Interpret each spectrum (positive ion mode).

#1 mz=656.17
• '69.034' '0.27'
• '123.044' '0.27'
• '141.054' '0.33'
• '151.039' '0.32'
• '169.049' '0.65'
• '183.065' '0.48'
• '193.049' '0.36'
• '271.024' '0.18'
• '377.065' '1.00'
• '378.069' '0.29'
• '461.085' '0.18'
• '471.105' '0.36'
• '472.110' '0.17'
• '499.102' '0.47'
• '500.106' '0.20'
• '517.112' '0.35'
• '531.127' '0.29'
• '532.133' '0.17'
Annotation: Ion C32H31O15+, likely [M+H]+ of C32H30O15; structure open. What was isolated is the M+1 isotope of that ion. Eluted at 228 s.

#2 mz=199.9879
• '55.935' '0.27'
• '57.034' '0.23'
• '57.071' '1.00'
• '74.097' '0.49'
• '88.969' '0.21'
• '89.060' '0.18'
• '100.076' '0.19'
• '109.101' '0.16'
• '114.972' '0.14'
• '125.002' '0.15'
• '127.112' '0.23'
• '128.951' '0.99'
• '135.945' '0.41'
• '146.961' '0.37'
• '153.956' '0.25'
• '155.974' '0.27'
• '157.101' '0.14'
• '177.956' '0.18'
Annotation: Reads as iron adduct ion (FeC5H8N2O3+). Eluted at 229 s.

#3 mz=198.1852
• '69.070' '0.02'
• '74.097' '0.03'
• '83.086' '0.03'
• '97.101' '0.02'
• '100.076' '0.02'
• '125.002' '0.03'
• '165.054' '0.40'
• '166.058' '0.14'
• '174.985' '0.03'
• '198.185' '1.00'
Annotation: Fragments with one fitting formula: 100.076 C5H10NO+, 83.086 C6H11+, 74.097 C4H12N+. No confident formula. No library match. Eluted at 230 s.

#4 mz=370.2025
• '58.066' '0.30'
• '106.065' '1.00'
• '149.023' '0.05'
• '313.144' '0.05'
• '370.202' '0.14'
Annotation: Fragments with one fitting formula: 106.065 C7H8N+, 58.066 C3H8N+. No confident formula. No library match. Eluted at 232 s.

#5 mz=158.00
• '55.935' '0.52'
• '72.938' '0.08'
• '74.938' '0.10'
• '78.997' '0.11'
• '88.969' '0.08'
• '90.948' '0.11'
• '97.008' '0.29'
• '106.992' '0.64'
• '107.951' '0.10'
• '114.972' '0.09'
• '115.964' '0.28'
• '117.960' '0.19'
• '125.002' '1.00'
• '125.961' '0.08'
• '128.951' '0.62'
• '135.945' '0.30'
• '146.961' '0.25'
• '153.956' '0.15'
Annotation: Likely inorganic or metal-containing ion. Eluted at 232 s.

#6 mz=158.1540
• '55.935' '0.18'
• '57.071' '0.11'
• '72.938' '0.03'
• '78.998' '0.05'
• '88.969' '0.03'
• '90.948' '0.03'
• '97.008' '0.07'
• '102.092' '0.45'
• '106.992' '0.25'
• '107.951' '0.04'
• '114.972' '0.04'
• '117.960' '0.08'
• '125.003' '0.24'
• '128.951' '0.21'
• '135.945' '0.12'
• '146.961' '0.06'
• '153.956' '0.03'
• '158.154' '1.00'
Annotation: Fragments with one fitting formula: 102.092 C5H12NO+, 57.071 C4H9+. No confident formula. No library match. Eluted at 234 s.

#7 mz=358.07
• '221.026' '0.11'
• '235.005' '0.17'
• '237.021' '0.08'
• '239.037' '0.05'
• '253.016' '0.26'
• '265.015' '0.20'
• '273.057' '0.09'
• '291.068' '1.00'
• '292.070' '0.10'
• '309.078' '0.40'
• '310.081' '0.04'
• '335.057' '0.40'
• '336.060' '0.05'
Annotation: Reads as iron adduct ion (FeC15H21NO4Na+). Eluted at 234 s.

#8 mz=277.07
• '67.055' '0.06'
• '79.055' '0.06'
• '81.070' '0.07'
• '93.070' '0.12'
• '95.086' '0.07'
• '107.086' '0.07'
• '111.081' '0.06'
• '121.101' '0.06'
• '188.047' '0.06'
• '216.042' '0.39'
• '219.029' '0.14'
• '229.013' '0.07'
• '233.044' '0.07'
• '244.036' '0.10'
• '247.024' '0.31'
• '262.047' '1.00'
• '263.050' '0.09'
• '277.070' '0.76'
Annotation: Fragments with one fitting formula: 111.081 C7H11O+, 107.086 C8H11+, 95.086 C7H11+, 93.070 C7H9+, 81.070 C6H9+, 79.055 C6H7+, 67.055 C5H7+. No confident formula. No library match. Eluted at 235 s.

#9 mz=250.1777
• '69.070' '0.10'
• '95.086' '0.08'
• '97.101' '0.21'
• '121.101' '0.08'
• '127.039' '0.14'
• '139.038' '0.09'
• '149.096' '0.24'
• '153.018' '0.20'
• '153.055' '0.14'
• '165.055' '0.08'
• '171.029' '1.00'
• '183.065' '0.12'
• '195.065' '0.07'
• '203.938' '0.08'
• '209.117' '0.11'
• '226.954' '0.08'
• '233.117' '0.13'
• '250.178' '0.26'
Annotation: Fragments with one fitting formula: 97.101 C7H13+, 95.086 C7H11+, 69.070 C5H9+. No confident formula. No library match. Eluted at 235 s.

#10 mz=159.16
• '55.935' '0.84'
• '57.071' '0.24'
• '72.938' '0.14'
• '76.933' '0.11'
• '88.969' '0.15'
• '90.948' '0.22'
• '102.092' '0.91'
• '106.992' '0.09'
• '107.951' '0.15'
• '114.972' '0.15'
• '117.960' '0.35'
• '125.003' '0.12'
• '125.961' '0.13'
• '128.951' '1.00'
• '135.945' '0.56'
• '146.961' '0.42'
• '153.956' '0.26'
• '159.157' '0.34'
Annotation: No confident formula. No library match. Eluted at 236 s.

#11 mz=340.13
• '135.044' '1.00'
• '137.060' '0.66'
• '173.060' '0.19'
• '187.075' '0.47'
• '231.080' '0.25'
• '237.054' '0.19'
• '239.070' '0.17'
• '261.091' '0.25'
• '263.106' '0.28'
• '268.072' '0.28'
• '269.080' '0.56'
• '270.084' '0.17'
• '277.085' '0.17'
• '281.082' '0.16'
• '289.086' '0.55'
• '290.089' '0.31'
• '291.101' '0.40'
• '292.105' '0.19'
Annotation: No confident formula. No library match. Eluted at 236 s.

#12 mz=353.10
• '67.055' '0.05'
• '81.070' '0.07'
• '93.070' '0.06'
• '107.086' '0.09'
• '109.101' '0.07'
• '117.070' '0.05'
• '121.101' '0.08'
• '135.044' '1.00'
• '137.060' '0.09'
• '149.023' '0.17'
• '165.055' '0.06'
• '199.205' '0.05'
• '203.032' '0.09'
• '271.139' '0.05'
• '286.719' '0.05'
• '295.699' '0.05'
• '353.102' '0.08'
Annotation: Fragments with one fitting formula: 117.070 C9H9+, 109.101 C8H13+, 107.086 C8H11+, 93.070 C7H9+, 81.070 C6H9+. No confident formula. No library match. Eluted at 236 s.

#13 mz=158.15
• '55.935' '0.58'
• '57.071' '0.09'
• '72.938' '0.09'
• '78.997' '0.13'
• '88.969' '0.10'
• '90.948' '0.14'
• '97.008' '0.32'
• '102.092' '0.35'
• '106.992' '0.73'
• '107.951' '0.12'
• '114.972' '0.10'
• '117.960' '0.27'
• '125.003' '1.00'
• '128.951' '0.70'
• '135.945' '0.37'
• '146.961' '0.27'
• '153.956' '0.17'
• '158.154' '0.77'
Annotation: No confident formula. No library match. Eluted at 237 s.

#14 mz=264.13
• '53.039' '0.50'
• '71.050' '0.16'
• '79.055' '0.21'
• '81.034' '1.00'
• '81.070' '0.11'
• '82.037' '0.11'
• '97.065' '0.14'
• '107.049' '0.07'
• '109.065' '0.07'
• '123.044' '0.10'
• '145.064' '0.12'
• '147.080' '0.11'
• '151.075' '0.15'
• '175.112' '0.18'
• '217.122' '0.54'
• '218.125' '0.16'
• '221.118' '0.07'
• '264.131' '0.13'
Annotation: Fragments with one fitting formula: 109.065 C7H9O+, 53.039 C4H5+. No confident formula. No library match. Eluted at 237 s.

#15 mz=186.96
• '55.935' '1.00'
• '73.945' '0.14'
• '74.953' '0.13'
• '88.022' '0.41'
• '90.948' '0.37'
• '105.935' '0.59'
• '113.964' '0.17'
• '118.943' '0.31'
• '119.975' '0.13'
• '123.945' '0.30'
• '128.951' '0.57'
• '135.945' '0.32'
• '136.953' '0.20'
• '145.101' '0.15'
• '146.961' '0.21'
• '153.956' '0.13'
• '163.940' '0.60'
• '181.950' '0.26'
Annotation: Likely inorganic or metal-containing ion. Eluted at 238 s.

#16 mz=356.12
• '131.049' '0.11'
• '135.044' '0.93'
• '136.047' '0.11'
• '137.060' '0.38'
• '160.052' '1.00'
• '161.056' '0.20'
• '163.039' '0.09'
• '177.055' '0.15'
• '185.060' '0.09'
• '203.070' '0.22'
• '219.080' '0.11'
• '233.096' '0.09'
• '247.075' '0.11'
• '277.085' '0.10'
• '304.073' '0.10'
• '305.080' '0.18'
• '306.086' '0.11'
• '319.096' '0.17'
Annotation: Reads as calcium adduct ion (CaC15H26NO4S+). Eluted at 239 s.

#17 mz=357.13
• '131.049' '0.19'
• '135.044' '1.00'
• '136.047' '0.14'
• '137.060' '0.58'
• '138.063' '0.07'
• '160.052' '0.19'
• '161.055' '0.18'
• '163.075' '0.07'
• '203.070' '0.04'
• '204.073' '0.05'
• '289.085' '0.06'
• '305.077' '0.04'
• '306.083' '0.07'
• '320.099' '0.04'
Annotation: No confident formula. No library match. Eluted at 239 s.

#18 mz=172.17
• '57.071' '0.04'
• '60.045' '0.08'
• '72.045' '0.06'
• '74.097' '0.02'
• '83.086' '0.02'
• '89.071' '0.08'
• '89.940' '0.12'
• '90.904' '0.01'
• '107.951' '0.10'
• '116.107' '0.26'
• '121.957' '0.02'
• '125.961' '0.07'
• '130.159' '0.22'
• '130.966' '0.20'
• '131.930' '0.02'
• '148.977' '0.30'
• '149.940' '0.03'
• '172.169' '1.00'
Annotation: Fragments with one fitting formula: 130.159 C8H20N+, 116.107 C6H14NO+, 83.086 C6H11+, 74.097 C4H12N+, 72.045 C3H6NO+, 60.045 C2H6NO+, 57.071 C4H9+. No confident formula. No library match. Eluted at 243 s.

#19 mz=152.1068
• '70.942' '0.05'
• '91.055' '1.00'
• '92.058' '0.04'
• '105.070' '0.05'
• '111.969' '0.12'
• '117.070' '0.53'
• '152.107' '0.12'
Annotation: Fragments with one fitting formula: 91.055 C7H7+. No confident formula. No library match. Eluted at 245 s.

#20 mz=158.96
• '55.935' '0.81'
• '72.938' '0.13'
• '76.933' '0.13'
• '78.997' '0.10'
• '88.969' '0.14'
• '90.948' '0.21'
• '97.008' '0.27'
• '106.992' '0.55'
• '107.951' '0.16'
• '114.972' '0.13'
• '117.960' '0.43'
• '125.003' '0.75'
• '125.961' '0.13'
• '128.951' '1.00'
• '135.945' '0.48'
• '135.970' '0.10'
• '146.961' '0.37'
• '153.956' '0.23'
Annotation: Likely inorganic or metal-containing ion. Eluted at 245 s.

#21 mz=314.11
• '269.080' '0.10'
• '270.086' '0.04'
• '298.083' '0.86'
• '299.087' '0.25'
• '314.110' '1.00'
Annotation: Ion formula probably C18H17O5+. What was isolated is the M+1 isotope of that ion. Eluted at 246 s.

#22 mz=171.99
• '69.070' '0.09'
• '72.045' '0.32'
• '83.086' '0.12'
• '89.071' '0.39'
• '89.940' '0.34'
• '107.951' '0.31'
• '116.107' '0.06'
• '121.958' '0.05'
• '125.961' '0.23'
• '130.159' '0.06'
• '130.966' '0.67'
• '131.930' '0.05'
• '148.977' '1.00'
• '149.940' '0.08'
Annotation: Likely inorganic or metal-containing ion. Eluted at 246 s.

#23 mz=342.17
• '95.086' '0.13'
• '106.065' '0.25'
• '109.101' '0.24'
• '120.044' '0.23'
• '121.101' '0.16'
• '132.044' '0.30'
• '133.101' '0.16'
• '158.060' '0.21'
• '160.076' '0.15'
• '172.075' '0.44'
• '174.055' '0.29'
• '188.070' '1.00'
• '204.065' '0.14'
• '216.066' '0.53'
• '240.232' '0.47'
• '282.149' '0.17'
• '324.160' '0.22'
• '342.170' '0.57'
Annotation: Fragments with one fitting formula: 109.101 C8H13+, 106.065 C7H8N+, 95.086 C7H11+. No confident formula. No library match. Eluted at 247 s.

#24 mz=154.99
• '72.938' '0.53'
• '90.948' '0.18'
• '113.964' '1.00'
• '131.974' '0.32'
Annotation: Likely inorganic or metal-containing ion. Eluted at 247 s.

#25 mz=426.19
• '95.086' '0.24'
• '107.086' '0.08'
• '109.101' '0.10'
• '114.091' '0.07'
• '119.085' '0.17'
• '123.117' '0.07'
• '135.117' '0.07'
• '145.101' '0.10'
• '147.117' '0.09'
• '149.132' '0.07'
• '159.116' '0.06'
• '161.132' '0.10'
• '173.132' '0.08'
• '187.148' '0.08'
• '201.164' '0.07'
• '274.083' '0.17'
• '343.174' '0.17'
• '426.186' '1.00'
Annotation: Fragments with one fitting formula: 173.132 C13H17+, 159.116 C12H15+, 147.117 C11H15+, 145.101 C11H13+, 123.117 C9H15+, 119.085 C9H11+, 109.101 C8H13+, 107.086 C8H11+, 95.086 C7H11+. No confident formula. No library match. Eluted at 248 s.

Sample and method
Source: Euphorbiaceae
Instrument: Q-Exactive Plus
Study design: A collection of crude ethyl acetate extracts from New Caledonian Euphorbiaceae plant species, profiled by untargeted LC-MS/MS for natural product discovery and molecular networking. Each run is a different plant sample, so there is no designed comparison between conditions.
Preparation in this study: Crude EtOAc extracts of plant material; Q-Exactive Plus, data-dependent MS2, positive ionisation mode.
Method: Q-Exactive Plus, ddMS2, positive mode
Setting: New Caledonia
Extract: ethyl acetate
Material: plant crude extract
Title: New Caledonian Euphorbiaceae part1
Accession: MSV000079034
